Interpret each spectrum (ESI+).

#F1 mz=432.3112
119.0933 101
131.0915 113
133.1046 133
159.1191 98
163.1163 110
170.0961 110 C12H12N+
173.1306 177
175.1541 258
199.1568 96
201.1574 116
202.1729 162
210.0956 98
211.1523 98
222.0994 107
250.1467 107
266.2411 98
277.1652 130
339.2659 142 C24H35O+ (loss of C2H7NO3)
345.2254 136
414.2982 999 C26H40NO3+ (loss of H2O)
415.3058 397
419.5060 119
What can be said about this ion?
Best ion formula, uncertain: C26H42NO4+. RT 4.0 min.

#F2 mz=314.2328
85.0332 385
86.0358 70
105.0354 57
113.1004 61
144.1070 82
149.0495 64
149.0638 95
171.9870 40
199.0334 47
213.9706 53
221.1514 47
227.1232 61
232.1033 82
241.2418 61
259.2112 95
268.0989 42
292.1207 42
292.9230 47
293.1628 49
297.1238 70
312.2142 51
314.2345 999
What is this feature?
Best ion formula, uncertain: C17H32NO4+. RT 4.0 min.

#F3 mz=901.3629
177.0586 30
331.0494 11
441.2017 16
468.1780 28
487.1786 20
488.1734 11
554.2458 11
577.1989 12
589.2515 13
590.2566 21
595.1989 33
596.2091 12
609.2121 19
709.2866 12
883.3522 18 C48H52N4NaO11+ (loss of H2O)
886.3420 16
897.4103 25
898.3713 42
898.8576 31
899.3083 13
899.3603 60
901.3656 999 C48H54N4NaO12+ precursor
What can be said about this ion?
Best ion formula, uncertain: C48H54N4NaO12+. Another ion of the same compound would help confirm this. RT 3.8 min.

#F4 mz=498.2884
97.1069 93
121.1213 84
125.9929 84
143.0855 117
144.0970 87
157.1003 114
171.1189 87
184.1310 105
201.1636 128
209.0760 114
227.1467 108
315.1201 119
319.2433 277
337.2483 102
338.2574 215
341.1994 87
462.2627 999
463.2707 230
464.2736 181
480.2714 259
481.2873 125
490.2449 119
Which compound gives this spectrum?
The ion is C26H44NO6S+. RT 3.8 min.

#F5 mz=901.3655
177.0619 34 C4H9N4O4+
207.0632 13
291.1375 13
331.0598 19
345.0716 14
362.1448 15
459.1685 18
487.1862 28
595.2037 65
596.2092 20
622.1830 16
635.2103 16
777.3192 13
857.3613 13
886.3423 22
897.4182 14
898.3580 30
898.3948 26
898.8494 27
899.3359 45
899.7068 16
901.3629 999 C48H54N4NaO12+ precursor
What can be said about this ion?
Best ion formula, uncertain: C48H54N4NaO12+. Another ion of the same compound would help confirm this. RT 3.8 min.

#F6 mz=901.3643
207.0652 49
225.1277 31 C16H17O+
254.1562 31
303.1679 32
304.2691 32
355.2624 61
406.6968 32
416.2711 39
463.1842 36
503.1770 42
527.1412 33
611.2423 89
612.2427 37
627.2173 32
630.6859 33
713.9642 43
736.7527 49
816.6855 36
888.3346 51
897.3495 35
898.3480 52
901.3665 999 C48H54N4NaO12+ precursor
What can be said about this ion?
C48H54N4NaO12+; most likely C48H54N4O12 as [M+Na]+. No structure assigned. Another ion of the same compound would help confirm this. RT 4.0 min.

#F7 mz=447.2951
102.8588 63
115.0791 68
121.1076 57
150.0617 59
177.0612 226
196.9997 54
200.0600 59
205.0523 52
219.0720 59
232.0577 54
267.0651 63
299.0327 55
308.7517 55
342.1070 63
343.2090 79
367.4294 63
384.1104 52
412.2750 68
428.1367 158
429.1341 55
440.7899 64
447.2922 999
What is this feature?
Best ion formula, uncertain: C21H44NaO8+. Another ion of the same compound would help confirm this. RT 3.9 min.

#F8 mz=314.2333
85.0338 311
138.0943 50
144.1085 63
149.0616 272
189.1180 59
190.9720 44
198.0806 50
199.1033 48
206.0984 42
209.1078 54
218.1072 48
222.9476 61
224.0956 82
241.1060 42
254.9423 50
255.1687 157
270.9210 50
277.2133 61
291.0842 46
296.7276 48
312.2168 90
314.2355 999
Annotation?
The ion is C17H32NO4+. This scan alone may not settle the call. RT 4.0 min.

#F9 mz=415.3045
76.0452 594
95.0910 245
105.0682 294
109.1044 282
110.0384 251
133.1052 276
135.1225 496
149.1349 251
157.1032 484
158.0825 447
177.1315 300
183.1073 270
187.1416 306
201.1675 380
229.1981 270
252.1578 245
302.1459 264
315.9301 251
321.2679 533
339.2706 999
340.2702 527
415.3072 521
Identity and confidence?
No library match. Formula: undetermined. Losses from the precursor: C2H5NO2 to 340.2702. RT 4.1 min.

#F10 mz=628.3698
119.0901 54
199.1493 61 C15H19+
209.1354 115
211.1450 45
213.1610 72
225.1651 52 C17H21+
227.1492 62
241.1944 43 C18H25+
295.2429 49 C22H31+
319.2423 177 C24H31+
337.2542 298 C24H33O+
338.2536 70 C16H36NO6+
412.2846 999
413.2883 224
430.2958 927 C26H40NO4+ (loss of C6H14O7)
431.3026 172 C23H43O7+ (loss of C9H11NO4)
448.2293 48
448.3062 646 C26H42NO5+ (loss of C6H12O6)
449.3072 250
450.3218 45 C26H44NO5+ (loss of C6H10O6)
466.3167 880 C26H44NO6+ (loss of C6H10O5)
467.3204 217
Best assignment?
C32H54NO11+; most likely C32H53NO11 as [M+H]+. No structure assigned. This scan alone may not settle the call. RT 3.8 min.

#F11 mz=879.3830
145.0305 138
177.0575 999
178.0590 171
201.0572 53
207.0708 76 C5H11N4O5+
248.1273 54 C14H18NO3+
291.0699 128
291.1403 43 C20H19O2+
323.0960 583
324.0977 68
341.1123 46 C18H17N2O5+
411.1909 110
422.1652 51
437.1709 49 C24H25N2O6+
439.1886 566
440.1812 134 C23H26N3O6+
587.2386 67
615.2359 319
616.2354 150
876.4327 47
877.3710 53
879.3850 500 C48H55N4O12+ precursor
Best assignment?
C48H55N4O12+; most likely C48H54N4O12 as [M+H]+. No structure assigned. RT 3.8 min.

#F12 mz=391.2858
119.0896 69
133.1030 52
137.1181 62
159.1224 52
161.1377 69
179.1173 50
187.1481 59 C14H19+
213.1677 93
225.1669 51
235.1732 50
237.1627 50
247.1715 51
262.1917 52
301.2125 51
347.1951 58
353.2510 66
355.2647 999 C24H35O2+ (loss of 2 H2O)
356.2681 220
373.2741 110 C24H37O3+ (loss of H2O)
374.2749 162
389.1660 55
389.2693 97
What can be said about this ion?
C24H39O4+; most likely C24H38O4 as [M+H]+. No structure assigned. RT 3.9 min.

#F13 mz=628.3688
129.0733 82
158.0834 134
199.1544 182
209.1342 156 C16H17+
211.1560 81
229.1586 110 C16H21O+
295.2365 84
319.2406 89 C24H31+
337.2547 548 C24H33O+
338.2565 151
412.2866 999
413.2905 436
430.2942 846 C26H40NO4+ (loss of C6H14O7)
431.2990 254
448.3063 488 C26H42NO5+ (loss of C6H12O6)
449.3151 220
466.3172 769 C26H44NO6+ (loss of C6H10O5)
467.3225 417 C23H47O9+ (loss of C9H7NO2)
554.2581 82
609.2557 84
625.0314 84
625.3619 127
What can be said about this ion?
C32H54NO11+; most likely C32H53NO11 as [M+H]+. No structure assigned. RT 3.8 min.
Candidates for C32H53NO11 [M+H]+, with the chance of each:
  CC(CCC(=O)NCC(=O)O)C1CCC2C3C(O)CC4CC(OC5OC(CO)C(O)C(O)C5O)CCC4(C)C3CC(O)C12C (in silico): 8%
  CC(CCC(=O)NCC(=O)O)C1CCC2C3C(O)CC4CC(O)CCC4(C)C3CC(OC3OC(CO)C(O)C(O)C3O)C12C (in silico): 5%
  CC(CCC(=O)NCC(=O)O)C1CCC2C3C(OC4OC(CO)C(O)C(O)C4O)CC4CC(O)CCC4(C)C3CC(O)C12C (in silico): 3%
  something else: 84%

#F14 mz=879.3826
145.0354 51
177.0575 999
178.0612 146
179.0622 41
248.1333 44
256.0598 69 C14H10NO4+
265.1540 41 C14H21N2O3+
291.0647 74
323.0926 436
324.0975 153
411.1983 94
422.1560 70
439.1850 284
440.1907 74
465.1758 43
587.2355 53
613.2136 32
614.2336 40
615.2326 196
616.2374 78
703.3314 30
879.3802 515 C48H55N4O12+ precursor
Best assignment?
C48H55N4O12+; most likely C48H54N4O12 as [M+H]+. No structure assigned. RT 3.8 min.

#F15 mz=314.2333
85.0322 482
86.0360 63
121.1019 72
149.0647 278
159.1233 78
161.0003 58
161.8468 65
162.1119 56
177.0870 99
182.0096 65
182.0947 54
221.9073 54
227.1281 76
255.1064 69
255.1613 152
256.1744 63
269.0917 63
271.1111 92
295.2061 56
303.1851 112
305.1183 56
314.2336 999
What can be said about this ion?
Best ion formula, uncertain: C17H32NO4+. RT 4.1 min.

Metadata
Source: Homo sapiens
Instrument: impact
This injection: clinical group: healthy; time: day 12; extract: ethanol-water (9:1); material: feces; method: C18 reverse phase, ESI positive, Maxis Impact HD
Study: Malawi Legume Study
Repository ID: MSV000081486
